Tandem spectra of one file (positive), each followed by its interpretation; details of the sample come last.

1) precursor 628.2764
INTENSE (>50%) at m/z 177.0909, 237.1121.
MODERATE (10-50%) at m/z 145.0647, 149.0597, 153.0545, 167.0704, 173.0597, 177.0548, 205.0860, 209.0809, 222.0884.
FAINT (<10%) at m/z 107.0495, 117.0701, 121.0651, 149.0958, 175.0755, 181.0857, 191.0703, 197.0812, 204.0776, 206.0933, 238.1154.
Not annotated. Observed at 5.0 min.

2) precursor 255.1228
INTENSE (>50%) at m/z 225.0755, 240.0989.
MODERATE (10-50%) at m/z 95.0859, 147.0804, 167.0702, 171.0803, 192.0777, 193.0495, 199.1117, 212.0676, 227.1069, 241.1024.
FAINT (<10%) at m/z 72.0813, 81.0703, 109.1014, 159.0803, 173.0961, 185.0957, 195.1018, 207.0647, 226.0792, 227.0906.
Low-mass fragments fit 109.1014 C8H13+, 95.0859 C7H11+, 81.0703 C6H9+, 72.0813 C4H10N+. Observed at 4.9 min.

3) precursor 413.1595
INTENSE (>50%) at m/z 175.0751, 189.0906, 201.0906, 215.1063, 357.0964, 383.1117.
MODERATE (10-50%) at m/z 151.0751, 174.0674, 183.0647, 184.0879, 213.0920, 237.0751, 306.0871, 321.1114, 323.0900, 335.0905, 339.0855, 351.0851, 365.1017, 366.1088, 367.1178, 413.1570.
No annotation. Observed at 4.7 min.

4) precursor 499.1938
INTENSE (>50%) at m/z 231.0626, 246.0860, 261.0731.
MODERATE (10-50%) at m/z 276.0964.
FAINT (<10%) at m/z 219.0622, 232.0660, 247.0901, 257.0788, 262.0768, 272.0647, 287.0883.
No confident match or formula. Observed at 5.2 min.

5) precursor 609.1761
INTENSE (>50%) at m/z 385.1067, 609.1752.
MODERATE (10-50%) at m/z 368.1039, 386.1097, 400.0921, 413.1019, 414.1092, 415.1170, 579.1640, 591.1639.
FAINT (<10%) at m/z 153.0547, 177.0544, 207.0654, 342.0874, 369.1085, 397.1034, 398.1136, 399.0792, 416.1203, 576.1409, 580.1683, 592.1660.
Unknown. Observed at 4.8 min.

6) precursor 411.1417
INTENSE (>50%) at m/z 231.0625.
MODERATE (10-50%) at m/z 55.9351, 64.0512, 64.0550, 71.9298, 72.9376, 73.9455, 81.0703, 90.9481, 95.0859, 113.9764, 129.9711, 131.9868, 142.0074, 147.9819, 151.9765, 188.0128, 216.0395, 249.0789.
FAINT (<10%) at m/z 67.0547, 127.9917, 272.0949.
Low-mass fragments fit 95.0859 C7H11+, 81.0703 C6H9+, 67.0547 C5H7+. Observed at 4.8 min.

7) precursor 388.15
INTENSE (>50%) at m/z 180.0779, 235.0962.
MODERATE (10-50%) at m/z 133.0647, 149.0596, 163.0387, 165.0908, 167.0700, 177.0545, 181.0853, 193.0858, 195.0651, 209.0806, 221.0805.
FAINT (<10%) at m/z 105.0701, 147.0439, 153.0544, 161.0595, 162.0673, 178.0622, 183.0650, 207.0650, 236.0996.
Low-mass fragments fit 105.0701 C8H9+. Observed at 4.8 min.

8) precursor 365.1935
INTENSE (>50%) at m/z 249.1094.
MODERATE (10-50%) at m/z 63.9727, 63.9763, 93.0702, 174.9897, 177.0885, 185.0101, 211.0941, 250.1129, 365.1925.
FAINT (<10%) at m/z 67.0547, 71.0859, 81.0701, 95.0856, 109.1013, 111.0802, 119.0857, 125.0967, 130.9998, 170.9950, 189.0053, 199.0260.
Low-mass fragments fit 109.1013 C8H13+, 93.0702 C7H9+, 81.0701 C6H9+. Observed at 4.9 min.

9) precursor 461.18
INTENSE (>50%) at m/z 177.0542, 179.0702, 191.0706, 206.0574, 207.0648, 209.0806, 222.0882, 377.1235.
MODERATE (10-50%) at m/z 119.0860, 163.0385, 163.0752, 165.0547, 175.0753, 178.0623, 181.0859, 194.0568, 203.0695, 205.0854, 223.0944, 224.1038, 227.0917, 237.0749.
Low-mass fragments fit 119.0860 C9H11+. Observed at 5.0 min.

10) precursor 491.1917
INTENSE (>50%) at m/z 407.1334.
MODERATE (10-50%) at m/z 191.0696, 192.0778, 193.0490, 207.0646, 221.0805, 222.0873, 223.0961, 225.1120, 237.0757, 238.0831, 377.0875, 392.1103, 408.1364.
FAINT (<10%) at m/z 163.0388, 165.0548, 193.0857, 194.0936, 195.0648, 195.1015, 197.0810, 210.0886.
Unassigned. Observed at 5.1 min.

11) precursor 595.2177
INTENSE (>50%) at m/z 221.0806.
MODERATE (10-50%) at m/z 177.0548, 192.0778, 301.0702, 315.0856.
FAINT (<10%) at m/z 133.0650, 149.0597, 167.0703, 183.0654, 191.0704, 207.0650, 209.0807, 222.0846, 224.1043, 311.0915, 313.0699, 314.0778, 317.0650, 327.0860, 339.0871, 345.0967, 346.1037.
No annotation. Observed at 5.2 min.

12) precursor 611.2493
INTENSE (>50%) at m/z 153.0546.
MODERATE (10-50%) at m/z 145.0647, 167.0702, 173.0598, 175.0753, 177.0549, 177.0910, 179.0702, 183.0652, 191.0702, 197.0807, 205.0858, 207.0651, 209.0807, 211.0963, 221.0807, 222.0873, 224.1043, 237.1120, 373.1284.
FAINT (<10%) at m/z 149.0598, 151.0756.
No annotation. Observed at 5.0 min.

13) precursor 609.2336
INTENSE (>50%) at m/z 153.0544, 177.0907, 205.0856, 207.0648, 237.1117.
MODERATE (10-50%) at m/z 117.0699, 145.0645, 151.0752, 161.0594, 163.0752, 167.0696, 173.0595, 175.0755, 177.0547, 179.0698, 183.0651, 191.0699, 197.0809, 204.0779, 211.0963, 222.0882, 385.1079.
Low-mass fragments fit 117.0699 C9H9+. Observed at 4.7 min.

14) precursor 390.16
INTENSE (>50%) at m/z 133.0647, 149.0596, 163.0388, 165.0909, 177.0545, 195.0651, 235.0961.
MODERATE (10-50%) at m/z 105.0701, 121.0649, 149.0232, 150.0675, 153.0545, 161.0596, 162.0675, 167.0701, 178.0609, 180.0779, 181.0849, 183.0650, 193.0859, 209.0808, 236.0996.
Low-mass fragments fit 105.0701 C8H9+. Observed at 4.8 min.

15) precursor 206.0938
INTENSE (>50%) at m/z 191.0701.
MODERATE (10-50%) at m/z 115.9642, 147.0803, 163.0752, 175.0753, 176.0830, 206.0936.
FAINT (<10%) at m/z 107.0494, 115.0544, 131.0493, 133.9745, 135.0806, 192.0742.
Reads as calcium adduct ion (CaC6H18N2O3+). Observed at 5.0 min.

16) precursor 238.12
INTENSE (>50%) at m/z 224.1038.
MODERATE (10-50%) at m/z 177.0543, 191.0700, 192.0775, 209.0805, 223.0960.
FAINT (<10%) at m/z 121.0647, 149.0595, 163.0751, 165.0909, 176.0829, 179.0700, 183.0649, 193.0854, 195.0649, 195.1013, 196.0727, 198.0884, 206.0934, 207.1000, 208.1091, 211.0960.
Unknown. Observed at 4.7 min.

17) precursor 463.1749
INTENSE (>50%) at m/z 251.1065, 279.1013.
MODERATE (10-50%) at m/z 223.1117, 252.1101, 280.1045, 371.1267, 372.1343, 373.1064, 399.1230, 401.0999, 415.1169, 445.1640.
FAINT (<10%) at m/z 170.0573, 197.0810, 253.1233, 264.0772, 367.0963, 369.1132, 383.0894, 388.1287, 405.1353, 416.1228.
No confident match or formula. Observed at 5.0 min.

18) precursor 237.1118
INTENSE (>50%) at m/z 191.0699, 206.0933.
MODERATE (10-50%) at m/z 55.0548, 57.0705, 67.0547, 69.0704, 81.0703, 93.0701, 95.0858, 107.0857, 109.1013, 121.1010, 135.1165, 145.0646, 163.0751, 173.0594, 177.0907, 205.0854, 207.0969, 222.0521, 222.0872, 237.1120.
Low-mass fragments fit 135.1165 C10H15+, 121.1010 C9H13+, 109.1013 C8H13+, 107.0857 C8H11+, 95.0858 C7H11+, 93.0701 C7H9+, 81.0703 C6H9+, 69.0704 C5H9+, 67.0547 C5H7+, 57.0705 C4H9+, 55.0548 C4H7+. Observed at 5.2 min.

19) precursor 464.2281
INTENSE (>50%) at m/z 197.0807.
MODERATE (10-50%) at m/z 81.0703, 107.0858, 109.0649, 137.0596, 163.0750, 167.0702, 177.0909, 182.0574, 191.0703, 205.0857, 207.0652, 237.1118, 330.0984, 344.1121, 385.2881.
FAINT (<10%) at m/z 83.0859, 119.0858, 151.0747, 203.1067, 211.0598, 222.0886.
Low-mass fragments fit 119.0858 C9H11+, 107.0858 C8H11+, 83.0859 C6H11+, 81.0703 C6H9+. Observed at 4.9 min.

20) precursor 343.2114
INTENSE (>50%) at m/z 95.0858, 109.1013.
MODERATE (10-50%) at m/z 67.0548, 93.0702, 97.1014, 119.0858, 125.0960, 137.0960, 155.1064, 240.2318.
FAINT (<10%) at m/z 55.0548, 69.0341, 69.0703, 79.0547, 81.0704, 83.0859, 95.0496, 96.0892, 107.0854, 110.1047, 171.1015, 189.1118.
Low-mass fragments fit 119.0858 C9H11+, 109.1013 C8H13+, 107.0854 C8H11+, 97.1014 C7H13+, 95.0858 C7H11+, 93.0702 C7H9+, 83.0859 C6H11+, 81.0704 C6H9+, 69.0703 C5H9+, 69.0341 C4H5O+, 67.0548 C5H7+, 55.0548 C4H7+. Observed at 5.0 min.

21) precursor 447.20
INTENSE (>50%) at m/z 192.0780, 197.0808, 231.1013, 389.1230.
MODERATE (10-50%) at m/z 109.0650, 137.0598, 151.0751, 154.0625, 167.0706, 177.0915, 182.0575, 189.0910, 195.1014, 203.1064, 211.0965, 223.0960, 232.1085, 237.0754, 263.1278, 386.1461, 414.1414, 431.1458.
No annotation. Observed at 4.9 min.

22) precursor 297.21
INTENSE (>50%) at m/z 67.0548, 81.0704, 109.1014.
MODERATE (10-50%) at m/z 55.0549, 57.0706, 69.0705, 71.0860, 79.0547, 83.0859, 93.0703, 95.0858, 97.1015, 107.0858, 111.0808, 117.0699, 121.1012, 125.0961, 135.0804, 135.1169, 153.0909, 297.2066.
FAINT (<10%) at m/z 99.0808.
Low-mass fragments fit 135.1169 C10H15+, 121.1012 C9H13+, 109.1014 C8H13+, 107.0858 C8H11+, 97.1015 C7H13+, 95.0858 C7H11+, 93.0703 C7H9+, 83.0859 C6H11+, 81.0704 C6H9+, 79.0547 C6H7+, 71.0860 C5H11+, 69.0705 C5H9+, 67.0548 C5H7+, 57.0706 C4H9+, 55.0549 C4H7+. Observed at 5.2 min.

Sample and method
Sample origin: Euphorbiaceae
Instrument: Q-Exactive Plus
Study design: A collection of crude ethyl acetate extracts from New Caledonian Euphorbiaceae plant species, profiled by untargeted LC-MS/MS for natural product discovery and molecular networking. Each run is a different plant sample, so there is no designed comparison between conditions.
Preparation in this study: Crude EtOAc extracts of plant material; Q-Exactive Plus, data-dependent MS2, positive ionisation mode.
Material: plant crude extract
Setting: New Caledonia
Extract: ethyl acetate
Method: Q-Exactive Plus, ddMS2, positive mode
Project: New Caledonian Euphorbiaceae part1
